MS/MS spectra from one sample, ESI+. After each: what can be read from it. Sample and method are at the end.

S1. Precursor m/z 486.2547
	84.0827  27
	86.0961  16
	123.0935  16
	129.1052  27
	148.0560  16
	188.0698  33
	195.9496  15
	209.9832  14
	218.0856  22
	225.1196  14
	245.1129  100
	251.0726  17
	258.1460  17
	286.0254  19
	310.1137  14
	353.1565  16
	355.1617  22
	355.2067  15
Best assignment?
By mass alone: 86.0961 C5H12N+. Possible markers: 86.0961 (leucine or isoleucine immonium). RT 2.4 min.

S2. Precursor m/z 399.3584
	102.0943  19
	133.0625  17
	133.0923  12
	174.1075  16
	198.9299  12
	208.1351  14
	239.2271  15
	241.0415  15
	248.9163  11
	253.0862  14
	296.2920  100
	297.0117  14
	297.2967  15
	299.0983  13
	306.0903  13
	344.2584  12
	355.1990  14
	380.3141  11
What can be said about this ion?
Likely formula C23H46N2O3 ([M+H]+, ion C23H47N2O3+). Much of the strong signal is not assigned to this ion. RT 6.7 min.

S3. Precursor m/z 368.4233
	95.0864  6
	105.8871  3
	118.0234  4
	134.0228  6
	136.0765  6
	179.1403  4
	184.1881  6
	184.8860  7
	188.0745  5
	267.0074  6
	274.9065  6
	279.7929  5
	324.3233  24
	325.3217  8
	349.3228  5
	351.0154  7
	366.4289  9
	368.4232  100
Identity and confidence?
Ion formula probably C25H54N+. This scan alone may not settle the call. RT 9.3 min.

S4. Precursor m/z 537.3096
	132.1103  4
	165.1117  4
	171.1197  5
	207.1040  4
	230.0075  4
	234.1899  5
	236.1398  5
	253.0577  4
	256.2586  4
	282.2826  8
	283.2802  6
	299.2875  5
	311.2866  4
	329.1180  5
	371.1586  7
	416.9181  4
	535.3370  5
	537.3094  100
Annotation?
Ion formula probably C31H47NaO4P+. This ion alone may not settle the call. RT 9.6 min.

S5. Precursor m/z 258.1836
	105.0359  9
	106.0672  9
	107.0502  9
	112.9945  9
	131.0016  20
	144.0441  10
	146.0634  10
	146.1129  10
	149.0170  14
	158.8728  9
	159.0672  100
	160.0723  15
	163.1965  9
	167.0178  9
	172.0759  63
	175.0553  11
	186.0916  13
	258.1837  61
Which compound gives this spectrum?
Ion formula probably C17H24NO+. Likely class: Quinolines and derivatives. Confidence 0.63. RT 5.8 min.
Candidates for C17H23NO [M+H]+, with the chance of each: 2-n-octyl-4-hydroxyquinoline, CCCCCCCCc1cc(=O)c2ccccc2[nH]1 0.18; 2-(5-methylheptyl)-1H-quinolin-4-one, CCC(C)CCCCc1cc(=O)c2ccccc2[nH]1 0.07; 2-(6-methylheptyl)-1H-quinolin-4-one, CC(C)CCCCCc1cc(=O)c2ccccc2[nH]1 0.07; other 0.68
Assigned peaks: 144.0441 = C9H6NO+ (loss of C8H18); 172.0759 = C11H10NO+ (loss of C6H14); 186.0916 = C12H12NO+ (loss of C5H12); 258.1837 = precursor

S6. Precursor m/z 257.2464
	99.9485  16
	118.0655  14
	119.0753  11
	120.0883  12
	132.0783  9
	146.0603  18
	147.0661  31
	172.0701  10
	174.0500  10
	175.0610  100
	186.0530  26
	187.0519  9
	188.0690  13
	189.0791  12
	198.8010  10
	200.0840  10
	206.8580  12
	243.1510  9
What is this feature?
Unknown. RT 8.9 min.

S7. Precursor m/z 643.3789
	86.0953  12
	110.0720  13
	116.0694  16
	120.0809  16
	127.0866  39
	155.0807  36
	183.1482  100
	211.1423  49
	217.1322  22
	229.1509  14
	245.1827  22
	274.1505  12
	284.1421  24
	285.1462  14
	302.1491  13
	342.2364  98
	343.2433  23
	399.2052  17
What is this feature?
Likely formula C33H50N6O7 ([M+H]+, ion C33H51N6O7+). Likely class: Polypeptides. Confidence 0.80. RT 4.4 min.
Candidates for C33H50N6O7 [M+H]+, with the chance of each: CCC(C)C(NC(=O)C(NC(=O)C1CCCN1C(=O)C(Cc1ccccc1)NC(=O)C1CCCN1C(=O)CN)C(C)CC)C(=O)O 0.09; CCC(C)C(NC(=O)C1CCCN1C(=O)C(Cc1ccccc1)NC(=O)C1CCCN1C(=O)CN)C(=O)NC(CC(C)C)C(=O)O 0.03; other 0.88
Assigned peaks: 86.0953 = C5H12N+; 116.0694 = C5H10NO2+; 120.0809 = C8H10N+; 127.0866 = C6H11N2O+; 155.0807 = C7H11N2O2+; 183.1482 = C10H19N2O+; 211.1423 = C11H19N2O2+; 217.1322 = C13H17N2O+; 274.1505 = C10H20N5O4+; 302.1491 = C16H20N3O3+

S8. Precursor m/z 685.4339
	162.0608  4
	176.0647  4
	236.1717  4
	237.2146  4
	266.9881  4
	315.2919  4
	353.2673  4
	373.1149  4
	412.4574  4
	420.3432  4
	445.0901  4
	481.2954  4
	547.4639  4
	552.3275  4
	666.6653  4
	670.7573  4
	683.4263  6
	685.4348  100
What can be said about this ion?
The ion is C42H63NaO4P+. This ion alone may not settle the call. RT 8.4 min.

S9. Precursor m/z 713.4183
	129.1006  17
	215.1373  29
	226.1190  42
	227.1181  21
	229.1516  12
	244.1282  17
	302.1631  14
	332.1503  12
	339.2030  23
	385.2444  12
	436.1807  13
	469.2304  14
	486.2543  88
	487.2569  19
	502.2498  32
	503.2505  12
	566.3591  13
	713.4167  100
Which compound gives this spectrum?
Likely formula C32H56N8O10 ([M+H]+, ion C32H57N8O10+). Likely class: Carboxylic acids and derivatives. This scan alone may not settle the call. Confidence 0.87. RT 3.1 min.
Assigned peaks: 227.1181 = C14H15N2O+; 302.1631 = C20H20N3+; 469.2304 = C21H33N4O8+; 502.2498 = C21H36N5O9+; 566.3591 = C26H52N3O10+ (loss of C6H5N5); 713.4167 = precursor

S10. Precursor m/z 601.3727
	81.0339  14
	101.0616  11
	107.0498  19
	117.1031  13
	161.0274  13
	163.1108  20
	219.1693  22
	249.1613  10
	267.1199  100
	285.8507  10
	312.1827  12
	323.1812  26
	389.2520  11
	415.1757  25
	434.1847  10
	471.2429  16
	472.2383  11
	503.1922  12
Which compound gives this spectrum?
Likely formula C35H52O8 ([M+H]+, ion C35H53O8+). Likely class: Benzene and substituted derivatives. This scan alone may not settle the call. Confidence 0.74. RT 8.5 min.
Assigned peaks: 81.0339 = C5H5O+; 107.0498 = C7H7O+; 163.1108 = C11H15O+; 249.1613 = C19H21+; 267.1199 = C14H19O5+; 389.2520 = C20H37O7+; 415.1757 = C23H27O7+ (loss of C12H26O)

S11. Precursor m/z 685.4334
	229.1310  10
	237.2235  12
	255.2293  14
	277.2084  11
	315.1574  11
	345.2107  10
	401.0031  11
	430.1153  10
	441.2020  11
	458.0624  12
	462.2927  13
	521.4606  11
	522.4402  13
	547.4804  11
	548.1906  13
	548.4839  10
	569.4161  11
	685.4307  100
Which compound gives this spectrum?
The ion is C42H63NaO4P+. This ion alone may not settle the call. RT 8.0 min.

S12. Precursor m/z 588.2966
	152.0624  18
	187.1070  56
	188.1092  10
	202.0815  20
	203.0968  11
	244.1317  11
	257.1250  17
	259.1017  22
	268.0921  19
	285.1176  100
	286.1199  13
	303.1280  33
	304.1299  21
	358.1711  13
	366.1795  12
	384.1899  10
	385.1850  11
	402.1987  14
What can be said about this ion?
Likely formula C24H41N7O10 ([M+H]+, ion C24H42N7O10+). This scan alone may not settle the call. Confidence 0.70. RT 2.6 min.
Assigned peaks: 187.1070 = C8H15N2O3+; 366.1795 = C21H24N3O3+; 384.1899 = C21H26N3O4+

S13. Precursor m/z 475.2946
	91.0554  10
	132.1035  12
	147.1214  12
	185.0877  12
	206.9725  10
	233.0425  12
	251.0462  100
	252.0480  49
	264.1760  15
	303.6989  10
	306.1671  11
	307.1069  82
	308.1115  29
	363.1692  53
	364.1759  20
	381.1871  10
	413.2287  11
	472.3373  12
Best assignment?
Ion formula probably C28H44O4P+. This scan alone may not settle the call. Confidence 0.82. RT 8.5 min.
Candidates for C28H43O4P [M+H]+, with the chance of each: CC(C)(C)CC(C)(C)c1ccc(OP(=O)(O)Oc2ccc(C(C)(C)CC(C)(C)C)cc2)cc1 0.15; bis(4-tert-butylphenyl) 2-ethylhexyl phosphate, CCCCC(CC)COP(=O)(Oc1ccc(C(C)(C)C)cc1)Oc1ccc(C(C)(C)C)cc1 0.04; bis(4-octylphenyl) hydrogen phosphate, CCCCCCCCc1ccc(OP(=O)(O)Oc2ccc(CCCCCCCC)cc2)cc1 0.03; bis(2,4-ditert-butylphenyl) hydrogen phosphate, CC(C)(C)c1ccc(OP(=O)(O)Oc2ccc(C(C)(C)C)cc2C(C)(C)C)c(C(C)(C)C)c1 0.03; other 0.75
Assigned peaks: 307.1069 = C16H20O4P+ (loss of C12H24); 363.1692 = C20H28O4P+ (loss of C8H16)

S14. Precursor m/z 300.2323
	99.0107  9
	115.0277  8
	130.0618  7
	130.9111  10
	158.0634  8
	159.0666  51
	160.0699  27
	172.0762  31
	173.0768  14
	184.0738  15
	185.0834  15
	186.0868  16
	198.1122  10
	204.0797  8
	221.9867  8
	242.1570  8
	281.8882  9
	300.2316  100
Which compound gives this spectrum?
The ion is C20H30NO+. This scan alone may not settle the call. RT 7.0 min.

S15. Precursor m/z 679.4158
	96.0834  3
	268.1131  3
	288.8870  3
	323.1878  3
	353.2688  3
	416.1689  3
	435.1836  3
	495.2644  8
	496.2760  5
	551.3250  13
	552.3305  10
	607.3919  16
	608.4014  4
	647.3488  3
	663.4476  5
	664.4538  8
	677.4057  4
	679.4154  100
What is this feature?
Ion formula probably C39H60NaO8+. This ion alone may not settle the call. RT 8.5 min.

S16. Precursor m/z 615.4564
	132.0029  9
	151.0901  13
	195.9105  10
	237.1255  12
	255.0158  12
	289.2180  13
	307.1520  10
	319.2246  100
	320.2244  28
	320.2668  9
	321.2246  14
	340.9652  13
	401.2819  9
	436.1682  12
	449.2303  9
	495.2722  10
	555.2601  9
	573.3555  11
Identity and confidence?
Ion formula probably C36H64NaO6+. The call may need more than this one scan. Confidence 0.61. RT 7.0 min.
Assigned peaks: 321.2246 = C16H33O6+

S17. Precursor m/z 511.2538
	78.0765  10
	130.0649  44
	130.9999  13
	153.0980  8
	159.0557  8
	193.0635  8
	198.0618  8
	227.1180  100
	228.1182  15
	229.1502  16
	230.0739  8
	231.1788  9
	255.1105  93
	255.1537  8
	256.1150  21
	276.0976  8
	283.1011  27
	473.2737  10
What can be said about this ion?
Likely formula C27H34N4O6 ([M+H]+, ion C27H35N4O6+). This scan alone may not settle the call. Confidence 0.89. RT 4.7 min.
Assigned peaks: 130.0649 = C9H8N+; 159.0557 = C9H7N2O+; 193.0635 = C14H9O+; 227.1180 = C14H15N2O+; 228.1182 = C6H18N3O6+; 231.1788 = C10H23N4O2+; 255.1105 = C15H15N2O2+; 255.1537 = C9H23N2O6+; 276.0976 = C13H14N3O4+; 283.1011 = C11H15N4O5+

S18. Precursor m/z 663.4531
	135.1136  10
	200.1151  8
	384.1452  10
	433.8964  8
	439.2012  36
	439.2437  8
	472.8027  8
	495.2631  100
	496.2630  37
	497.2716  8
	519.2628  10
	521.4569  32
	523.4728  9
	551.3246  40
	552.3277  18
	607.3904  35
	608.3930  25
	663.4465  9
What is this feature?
Likely formula C42H63O4P ([M+H]+, ion C42H64O4P+). Likely class: Organic phosphoric acids and derivatives. Confidence 0.80. RT 8.5 min.
Candidates for C42H63O4P [M+H]+, with the chance of each: Tris(2,4-di-tert-butylphenyl)phosphate, CC(C)(C)c1ccc(OP(=O)(Oc2ccc(C(C)(C)C)cc2C(C)(C)C)Oc2ccc(C(C)(C)C)cc2C(C)(C)C)c(C(C)(C)C)c1 0.31; tris(2,6-ditert-butylphenyl) phosphate, CC(C)(C)c1cccc(C(C)(C)C)c1OP(=O)(Oc1c(C(C)(C)C)cccc1C(C)(C)C)Oc1c(C(C)(C)C)cccc1C(C)(C)C 0.07; tris(2,5-ditert-butylphenyl) phosphate, CC(C)(C)c1ccc(C(C)(C)C)c(OP(=O)(Oc2cc(C(C)(C)C)ccc2C(C)(C)C)Oc2cc(C(C)(C)C)ccc2C(C)(C)C)c1 0.03; other 0.59
Assigned peaks: 439.2012 = C26H32O4P+; 495.2631 = C30H40O4P+ (loss of C12H24); 551.3246 = C34H48O4P+ (loss of C8H16); 607.3904 = C38H56O4P+ (loss of C4H8); 663.4465 = precursor

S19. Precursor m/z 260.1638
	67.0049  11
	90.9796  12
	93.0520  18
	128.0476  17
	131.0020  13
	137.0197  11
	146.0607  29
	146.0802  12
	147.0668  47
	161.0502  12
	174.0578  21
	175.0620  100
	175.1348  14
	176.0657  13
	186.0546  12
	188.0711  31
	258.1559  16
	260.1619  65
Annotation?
[M+H]+ of C16H21NO2; probably 2-heptyl-3-hydroxy-4(1H)-Quinolone, CCCCCCCc1nc2ccccc2c(O)c1O or a near isomer. Likely class: Quinolines and derivatives. Confidence 0.75. RT 7.8 min.
Candidates for C16H21NO2 [M+H]+, with the chance of each: 2-heptyl-3-hydroxy-4(1H)-Quinolone, CCCCCCCc1nc2ccccc2c(O)c1O 0.43; other 0.57
Assigned peaks: 146.0607 = C9H8NO+ (loss of C7H14O); 188.0711 = C11H10NO2+ (loss of C5H12)

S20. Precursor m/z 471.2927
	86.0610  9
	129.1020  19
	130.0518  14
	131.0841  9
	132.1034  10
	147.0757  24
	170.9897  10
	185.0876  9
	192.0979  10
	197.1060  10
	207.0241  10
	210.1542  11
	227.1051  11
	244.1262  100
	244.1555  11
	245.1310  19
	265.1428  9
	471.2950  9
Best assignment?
By mass alone: 86.0610 C4H8NO+. RT 0.6 min.

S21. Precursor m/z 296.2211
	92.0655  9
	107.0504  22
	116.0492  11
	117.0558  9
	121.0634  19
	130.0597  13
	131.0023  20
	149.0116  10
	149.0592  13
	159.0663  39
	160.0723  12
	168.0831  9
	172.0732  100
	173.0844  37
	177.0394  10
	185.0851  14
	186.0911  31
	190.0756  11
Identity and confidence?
Ion formula probably C17H30NO3+. This scan alone may not settle the call. Much of the strong signal is not assigned to this ion. RT 6.6 min.

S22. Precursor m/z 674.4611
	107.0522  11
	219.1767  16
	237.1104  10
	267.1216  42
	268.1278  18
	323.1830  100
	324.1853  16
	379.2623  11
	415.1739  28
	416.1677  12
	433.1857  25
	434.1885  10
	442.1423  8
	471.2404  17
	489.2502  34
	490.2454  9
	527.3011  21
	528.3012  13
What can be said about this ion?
[M+NH4]+ of C39H60O8, probably CC(C)(C)c1cc(CCC(=O)OCC(CO)(CO)COC(=O)CCc2cc(C(C)(C)C)c(O)c(C(C)(C)C)c2)cc(C(C)(C)C)c1O. Confidence 0.73. RT 8.6 min.
Candidates for C39H60O8 [M+NH4]+, with the chance of each: CC(C)(C)c1cc(CCC(=O)OCC(CO)(CO)COC(=O)CCc2cc(C(C)(C)C)c(O)c(C(C)(C)C)c2)cc(C(C)(C)C)c1O 0.73; other 0.27
Assigned peaks: 237.1104 = C13H17O4+; 267.1216 = C14H19O5+; 323.1830 = C18H27O5+; 379.2623 = C26H35O2+; 433.1857 = C23H29O8+; 489.2502 = C27H37O8+ (loss of C12H27N); 490.2454 = C26H36NO8+ (loss of C13H28)

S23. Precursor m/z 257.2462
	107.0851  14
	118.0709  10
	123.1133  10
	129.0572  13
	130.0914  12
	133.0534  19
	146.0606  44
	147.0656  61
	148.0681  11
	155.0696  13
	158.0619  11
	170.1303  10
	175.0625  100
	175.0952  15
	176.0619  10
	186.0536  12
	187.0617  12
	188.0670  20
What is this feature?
No annotation. RT 9.5 min.

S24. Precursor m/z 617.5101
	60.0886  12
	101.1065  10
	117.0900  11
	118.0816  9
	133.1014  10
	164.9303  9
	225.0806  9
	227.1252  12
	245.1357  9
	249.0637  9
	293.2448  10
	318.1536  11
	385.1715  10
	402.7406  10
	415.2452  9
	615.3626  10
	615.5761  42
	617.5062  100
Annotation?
By mass alone: 133.1014 C10H13+, 101.1065 C5H13N2+. RT 9.0 min.

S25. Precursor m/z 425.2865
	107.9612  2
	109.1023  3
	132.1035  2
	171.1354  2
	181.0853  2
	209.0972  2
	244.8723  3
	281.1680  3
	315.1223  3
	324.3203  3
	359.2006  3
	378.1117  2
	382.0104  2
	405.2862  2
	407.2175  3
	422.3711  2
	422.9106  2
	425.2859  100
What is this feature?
The ion is C22H42NaO6+. This ion alone may not settle the call. RT 8.6 min.

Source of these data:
Source: Pseudomonas aeruginosa
Mass spectrometer: maXis
Preparation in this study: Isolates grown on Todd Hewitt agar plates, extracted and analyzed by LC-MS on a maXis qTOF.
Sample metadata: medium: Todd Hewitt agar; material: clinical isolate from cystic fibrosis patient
Study: CF Strains Todd Hewitt Agar
Tags: Cystic fibrosis, bacterial isolates
